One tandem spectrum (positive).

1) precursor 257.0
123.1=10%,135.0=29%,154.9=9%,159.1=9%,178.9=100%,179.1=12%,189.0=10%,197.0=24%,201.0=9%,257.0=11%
Best ion formula, uncertain: C6H7N2NaO2PS2+. Observed at 1.3 min.

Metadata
Sample origin: Cyanobacteria
Acquired on: maXis
Preparation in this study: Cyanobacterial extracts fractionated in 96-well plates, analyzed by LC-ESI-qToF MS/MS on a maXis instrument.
This injection: method: LC-ESI-qToF MS/MS, maXis
Title: Cyanobacteria
